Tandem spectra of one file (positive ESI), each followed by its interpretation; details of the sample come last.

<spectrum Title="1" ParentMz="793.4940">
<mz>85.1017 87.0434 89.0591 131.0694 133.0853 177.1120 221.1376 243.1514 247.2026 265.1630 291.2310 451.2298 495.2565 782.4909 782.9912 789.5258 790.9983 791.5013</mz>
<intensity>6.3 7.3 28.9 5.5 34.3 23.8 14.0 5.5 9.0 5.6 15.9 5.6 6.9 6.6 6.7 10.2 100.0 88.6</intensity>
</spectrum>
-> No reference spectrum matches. No formula scored well. By mass alone: 133.0853 C6H13O3+, 89.0591 C4H9O2+, 87.0434 C4H7O2+. Commonly read as 133.0853 (polyethylene glycol unit), 89.0591 (polyethylene glycol unit), though other structures fit. tR 6.2 min.

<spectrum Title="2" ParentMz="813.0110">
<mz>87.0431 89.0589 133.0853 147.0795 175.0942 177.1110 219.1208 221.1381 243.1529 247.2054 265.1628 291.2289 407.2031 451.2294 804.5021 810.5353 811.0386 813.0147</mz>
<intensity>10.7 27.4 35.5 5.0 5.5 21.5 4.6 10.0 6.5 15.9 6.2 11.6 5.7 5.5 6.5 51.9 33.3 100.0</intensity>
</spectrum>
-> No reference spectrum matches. No formula scored well. By mass alone: 133.0853 C6H13O3+, 89.0589 C4H9O2+, 87.0431 C4H7O2+. Commonly read as 133.0853 (polyethylene glycol unit), 89.0589 (polyethylene glycol unit), though other structures fit. tR 6.2 min.

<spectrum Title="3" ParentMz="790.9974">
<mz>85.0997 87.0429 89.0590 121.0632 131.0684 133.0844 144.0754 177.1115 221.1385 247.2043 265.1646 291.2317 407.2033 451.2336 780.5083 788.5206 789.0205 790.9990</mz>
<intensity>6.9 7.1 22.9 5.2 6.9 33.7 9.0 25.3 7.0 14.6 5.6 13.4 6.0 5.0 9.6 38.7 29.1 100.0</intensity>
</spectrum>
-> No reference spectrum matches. No formula scored well. By mass alone: 144.0754 C5H10N3O2+, 89.0590 C4H9O2+, 87.0429 C4H7O2+. Commonly read as 89.0590 (polyethylene glycol unit), though other structures fit. tR 6.2 min.

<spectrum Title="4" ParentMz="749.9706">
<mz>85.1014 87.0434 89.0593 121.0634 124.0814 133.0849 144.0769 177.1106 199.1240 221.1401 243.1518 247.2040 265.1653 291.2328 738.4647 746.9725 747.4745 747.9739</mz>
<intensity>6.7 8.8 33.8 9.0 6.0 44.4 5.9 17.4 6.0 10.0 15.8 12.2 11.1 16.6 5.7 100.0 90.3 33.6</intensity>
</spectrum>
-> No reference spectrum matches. No formula scored well. By mass alone: 89.0593 C4H9O2+, 87.0434 C4H7O2+, 85.1014 C6H13+. Commonly read as 89.0593 (polyethylene glycol unit), though other structures fit. tR 6.2 min.

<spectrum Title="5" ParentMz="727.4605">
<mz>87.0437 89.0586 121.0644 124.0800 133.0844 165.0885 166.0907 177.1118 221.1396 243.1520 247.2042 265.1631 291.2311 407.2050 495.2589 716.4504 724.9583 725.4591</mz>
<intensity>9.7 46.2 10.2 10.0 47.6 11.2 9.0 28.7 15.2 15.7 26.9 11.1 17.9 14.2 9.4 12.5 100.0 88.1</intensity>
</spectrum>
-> Ion formula probably C37H68NaO12+. This ion alone may not settle the call. tR 6.2 min.

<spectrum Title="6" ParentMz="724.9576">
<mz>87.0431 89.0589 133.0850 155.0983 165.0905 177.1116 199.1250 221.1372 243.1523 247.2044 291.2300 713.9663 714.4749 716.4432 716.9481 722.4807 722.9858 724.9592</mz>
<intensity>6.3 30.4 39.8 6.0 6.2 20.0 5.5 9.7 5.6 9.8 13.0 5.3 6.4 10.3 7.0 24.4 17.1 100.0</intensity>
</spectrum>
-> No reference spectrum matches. No formula scored well. By mass alone: 89.0589 C4H9O2+, 87.0431 C4H7O2+. Commonly read as 89.0589 (polyethylene glycol unit), though other structures fit. tR 6.3 min.

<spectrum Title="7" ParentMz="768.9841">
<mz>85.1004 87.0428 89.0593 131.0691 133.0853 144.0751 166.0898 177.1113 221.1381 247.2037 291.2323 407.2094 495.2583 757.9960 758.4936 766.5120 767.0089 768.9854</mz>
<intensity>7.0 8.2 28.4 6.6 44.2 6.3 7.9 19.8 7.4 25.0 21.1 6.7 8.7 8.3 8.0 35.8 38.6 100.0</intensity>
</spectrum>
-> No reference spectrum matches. No formula scored well. By mass alone: 133.0853 C6H13O3+, 89.0593 C4H9O2+, 87.0428 C4H7O2+, 85.1004 C6H13+. Commonly read as 133.0853 (polyethylene glycol unit), 89.0593 (polyethylene glycol unit), though other structures fit. tR 6.3 min.

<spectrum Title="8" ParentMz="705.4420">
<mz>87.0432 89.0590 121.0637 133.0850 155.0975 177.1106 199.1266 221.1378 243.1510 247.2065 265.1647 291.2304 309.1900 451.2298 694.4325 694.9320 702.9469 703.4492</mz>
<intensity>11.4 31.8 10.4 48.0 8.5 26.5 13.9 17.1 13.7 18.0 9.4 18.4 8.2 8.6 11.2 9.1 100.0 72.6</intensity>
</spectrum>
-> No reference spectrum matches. No formula scored well. By mass alone: 89.0590 C4H9O2+, 87.0432 C4H7O2+. Commonly read as 89.0590 (polyethylene glycol unit), though other structures fit. tR 6.3 min.

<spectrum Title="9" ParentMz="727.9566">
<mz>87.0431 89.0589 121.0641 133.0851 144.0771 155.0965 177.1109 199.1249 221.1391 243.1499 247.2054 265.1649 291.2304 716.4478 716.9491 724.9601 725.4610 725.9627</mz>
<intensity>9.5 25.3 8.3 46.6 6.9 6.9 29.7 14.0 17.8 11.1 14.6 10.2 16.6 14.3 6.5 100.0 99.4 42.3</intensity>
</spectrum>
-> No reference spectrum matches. No formula scored well. By mass alone: 89.0589 C4H9O2+, 87.0431 C4H7O2+. Commonly read as 89.0589 (polyethylene glycol unit), though other structures fit. tR 6.3 min.

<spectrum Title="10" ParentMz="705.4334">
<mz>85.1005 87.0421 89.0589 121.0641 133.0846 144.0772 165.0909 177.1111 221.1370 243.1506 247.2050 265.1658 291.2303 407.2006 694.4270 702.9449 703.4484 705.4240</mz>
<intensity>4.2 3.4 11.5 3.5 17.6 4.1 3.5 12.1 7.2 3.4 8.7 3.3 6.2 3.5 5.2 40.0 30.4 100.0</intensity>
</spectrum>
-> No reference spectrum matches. No formula scored well. By mass alone: 165.0909 C10H13O2+, 89.0589 C4H9O2+, 85.1005 C6H13+. Commonly read as 89.0589 (polyethylene glycol unit), though other structures fit. tR 6.3 min.

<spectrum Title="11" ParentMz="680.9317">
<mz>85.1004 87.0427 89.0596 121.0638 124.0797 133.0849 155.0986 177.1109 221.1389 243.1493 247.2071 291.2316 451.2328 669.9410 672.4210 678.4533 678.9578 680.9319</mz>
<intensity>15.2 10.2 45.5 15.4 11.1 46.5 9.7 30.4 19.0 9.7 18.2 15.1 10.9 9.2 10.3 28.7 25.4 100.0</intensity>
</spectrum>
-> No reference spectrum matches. No formula scored well. By mass alone: 89.0596 C4H9O2+, 87.0427 C4H7O2+, 85.1004 C6H13+. Commonly read as 89.0596 (polyethylene glycol unit), though other structures fit. tR 6.3 min.

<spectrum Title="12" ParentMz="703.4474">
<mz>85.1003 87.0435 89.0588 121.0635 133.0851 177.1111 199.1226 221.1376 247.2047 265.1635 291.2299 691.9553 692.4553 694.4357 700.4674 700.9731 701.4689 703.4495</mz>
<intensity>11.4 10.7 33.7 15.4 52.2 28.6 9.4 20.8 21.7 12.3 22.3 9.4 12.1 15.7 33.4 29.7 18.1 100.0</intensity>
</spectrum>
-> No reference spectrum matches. No formula scored well. By mass alone: 89.0588 C4H9O2+, 87.0435 C4H7O2+, 85.1003 C6H13+. Commonly read as 89.0588 (polyethylene glycol unit), though other structures fit. tR 6.3 min.

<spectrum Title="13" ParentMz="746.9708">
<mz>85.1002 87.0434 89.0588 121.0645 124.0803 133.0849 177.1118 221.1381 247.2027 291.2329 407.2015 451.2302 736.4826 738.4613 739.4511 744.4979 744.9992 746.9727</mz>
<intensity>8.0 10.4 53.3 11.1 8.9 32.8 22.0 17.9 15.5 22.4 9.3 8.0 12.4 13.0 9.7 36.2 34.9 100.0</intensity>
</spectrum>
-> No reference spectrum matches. No formula scored well. By mass alone: 121.0645 C8H9O+, 89.0588 C4H9O2+, 87.0434 C4H7O2+, 85.1002 C6H13+. Commonly read as 89.0588 (polyethylene glycol unit), though other structures fit. tR 6.3 min.

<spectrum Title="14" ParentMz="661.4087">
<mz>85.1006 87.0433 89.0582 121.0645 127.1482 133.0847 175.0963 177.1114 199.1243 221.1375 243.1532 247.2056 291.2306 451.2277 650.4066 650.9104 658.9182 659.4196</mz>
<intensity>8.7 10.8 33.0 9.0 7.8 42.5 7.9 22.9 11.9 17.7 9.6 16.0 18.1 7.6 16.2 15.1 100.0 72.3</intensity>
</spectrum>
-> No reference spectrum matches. No formula scored well. By mass alone: 127.1482 C9H19+, 121.0645 C8H9O+, 87.0433 C4H7O2+, 85.1006 C6H13+. tR 6.3 min.

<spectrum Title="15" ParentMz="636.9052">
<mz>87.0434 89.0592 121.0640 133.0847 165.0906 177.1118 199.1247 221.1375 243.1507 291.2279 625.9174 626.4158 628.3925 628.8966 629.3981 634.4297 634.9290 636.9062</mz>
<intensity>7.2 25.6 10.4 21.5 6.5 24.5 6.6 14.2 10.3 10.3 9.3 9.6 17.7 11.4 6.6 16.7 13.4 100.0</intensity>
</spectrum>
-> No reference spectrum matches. No formula scored well. By mass alone: 89.0592 C4H9O2+, 87.0434 C4H7O2+. Commonly read as 89.0592 (polyethylene glycol unit), though other structures fit. tR 6.3 min.

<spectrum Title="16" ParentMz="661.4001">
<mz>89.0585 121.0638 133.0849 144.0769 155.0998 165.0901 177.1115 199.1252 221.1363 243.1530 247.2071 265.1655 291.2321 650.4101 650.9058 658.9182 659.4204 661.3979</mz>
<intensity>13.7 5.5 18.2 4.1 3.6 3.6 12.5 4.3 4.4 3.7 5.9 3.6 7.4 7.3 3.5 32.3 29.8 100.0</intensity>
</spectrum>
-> Ion formula probably C30H61O15+. tR 6.3 min.

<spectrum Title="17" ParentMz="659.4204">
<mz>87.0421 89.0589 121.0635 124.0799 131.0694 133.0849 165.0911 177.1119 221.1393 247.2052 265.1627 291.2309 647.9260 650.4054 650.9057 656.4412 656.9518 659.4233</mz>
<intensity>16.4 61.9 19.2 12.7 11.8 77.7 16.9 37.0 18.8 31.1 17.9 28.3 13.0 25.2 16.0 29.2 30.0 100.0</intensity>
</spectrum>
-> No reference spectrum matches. No formula scored well. By mass alone: 165.0911 C10H13O2+, 89.0589 C4H9O2+. Commonly read as 89.0589 (polyethylene glycol unit), though other structures fit. tR 6.3 min.

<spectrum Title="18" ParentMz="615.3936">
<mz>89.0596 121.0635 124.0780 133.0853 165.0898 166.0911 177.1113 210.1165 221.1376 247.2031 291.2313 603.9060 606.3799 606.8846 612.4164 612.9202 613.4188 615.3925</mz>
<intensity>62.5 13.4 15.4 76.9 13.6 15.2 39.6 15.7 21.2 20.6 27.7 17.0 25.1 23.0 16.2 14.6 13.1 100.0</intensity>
<label>"C4H9O2+" "C8H9O+" "" "C6H13O3+" "C10H13O2+" "" "" "" "C10H21O5+" "C17H27O+" "C19H31O2+" "" "" "" "" "" "" "C29H59O13+ (precursor)"</label>
</spectrum>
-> Ion formula probably C29H59O13+. A better scan would help confirm this. tR 6.3 min.

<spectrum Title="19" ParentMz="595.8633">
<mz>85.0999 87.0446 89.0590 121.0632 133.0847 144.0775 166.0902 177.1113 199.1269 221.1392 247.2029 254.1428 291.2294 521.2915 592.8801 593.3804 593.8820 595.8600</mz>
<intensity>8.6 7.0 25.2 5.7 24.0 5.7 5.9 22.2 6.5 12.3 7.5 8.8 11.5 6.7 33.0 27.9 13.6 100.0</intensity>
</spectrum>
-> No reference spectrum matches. No formula scored well. By mass alone: 89.0590 C4H9O2+, 85.0999 C6H13+. Commonly read as 89.0590 (polyethylene glycol unit), though other structures fit. tR 6.3 min.

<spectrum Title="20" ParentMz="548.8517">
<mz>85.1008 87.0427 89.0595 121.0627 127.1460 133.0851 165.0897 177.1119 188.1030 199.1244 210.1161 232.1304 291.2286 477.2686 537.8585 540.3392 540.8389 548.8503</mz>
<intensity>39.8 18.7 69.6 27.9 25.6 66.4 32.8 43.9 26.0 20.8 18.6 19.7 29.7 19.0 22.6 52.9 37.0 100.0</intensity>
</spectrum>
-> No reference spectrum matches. No formula scored well. By mass alone: 89.0595 C4H9O2+, 85.1008 C6H13+. Commonly read as 89.0595 (polyethylene glycol unit), though other structures fit. tR 6.3 min.

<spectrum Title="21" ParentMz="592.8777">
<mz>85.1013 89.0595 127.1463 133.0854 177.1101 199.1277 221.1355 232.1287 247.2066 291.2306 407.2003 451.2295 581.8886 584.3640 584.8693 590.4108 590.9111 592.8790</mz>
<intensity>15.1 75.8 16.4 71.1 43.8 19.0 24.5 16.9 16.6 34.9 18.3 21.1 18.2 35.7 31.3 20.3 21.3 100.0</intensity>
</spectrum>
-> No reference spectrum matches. No formula scored well. By mass alone: 133.0854 C6H13O3+, 89.0595 C4H9O2+, 85.1013 C6H13+. Commonly read as 133.0854 (polyethylene glycol unit), 89.0595 (polyethylene glycol unit), though other structures fit. tR 6.3 min.

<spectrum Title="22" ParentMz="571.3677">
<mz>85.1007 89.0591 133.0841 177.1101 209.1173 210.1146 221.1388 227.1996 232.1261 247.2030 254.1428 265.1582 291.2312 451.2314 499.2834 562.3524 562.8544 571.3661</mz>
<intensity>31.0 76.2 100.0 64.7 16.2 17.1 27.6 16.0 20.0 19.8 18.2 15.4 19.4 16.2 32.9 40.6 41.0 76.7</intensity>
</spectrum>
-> Composition C27H55O12+; not identified further. A better scan would help confirm this. tR 6.3 min.

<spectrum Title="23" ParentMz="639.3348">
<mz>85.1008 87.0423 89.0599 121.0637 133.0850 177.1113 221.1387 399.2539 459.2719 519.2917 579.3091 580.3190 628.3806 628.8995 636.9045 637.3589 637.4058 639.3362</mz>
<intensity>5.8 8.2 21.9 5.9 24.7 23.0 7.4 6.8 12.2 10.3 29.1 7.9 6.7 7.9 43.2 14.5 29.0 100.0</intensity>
<label>"C6H13+" "" "C4H9O2+" "C8H9O+" "C6H13O3+" "" "" "" "C25H40NaO6+" "" "C29H48NaO10+ loss of C2H4O2" "" "" "" "" "" "" "C31H52NaO12+ (precursor)"</label>
</spectrum>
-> Ion formula probably C31H52NaO12+. A better scan would help confirm this. tR 6.3 min.

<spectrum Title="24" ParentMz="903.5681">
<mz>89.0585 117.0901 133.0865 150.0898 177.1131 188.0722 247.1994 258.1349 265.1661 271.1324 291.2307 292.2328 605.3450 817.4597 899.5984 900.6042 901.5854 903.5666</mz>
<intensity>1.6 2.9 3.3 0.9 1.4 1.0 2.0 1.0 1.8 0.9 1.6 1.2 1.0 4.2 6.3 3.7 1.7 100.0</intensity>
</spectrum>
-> Ion formula probably C45H84NaO16+. This ion alone may not settle the call. tR 6.4 min.

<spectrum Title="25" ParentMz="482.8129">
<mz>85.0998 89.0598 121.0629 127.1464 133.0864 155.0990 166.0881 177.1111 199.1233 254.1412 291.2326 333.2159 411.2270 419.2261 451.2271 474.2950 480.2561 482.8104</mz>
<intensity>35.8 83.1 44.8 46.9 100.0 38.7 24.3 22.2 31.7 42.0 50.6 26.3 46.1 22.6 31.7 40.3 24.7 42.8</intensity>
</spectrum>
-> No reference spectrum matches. No formula scored well. By mass alone: 89.0598 C4H9O2+. Commonly read as 89.0598 (polyethylene glycol unit), though other structures fit. tR 6.4 min.

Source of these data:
Organism: Homo sapiens
Acquired on: maXis impact HD
Preparation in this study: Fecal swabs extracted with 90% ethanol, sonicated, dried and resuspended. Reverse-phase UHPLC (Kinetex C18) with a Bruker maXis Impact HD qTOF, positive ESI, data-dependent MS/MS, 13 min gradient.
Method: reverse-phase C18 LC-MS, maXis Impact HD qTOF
Material: stool (fecal swab)
Extract: 90% ethanol-water
Data set: American Gut Phase 1 - Metabolomics
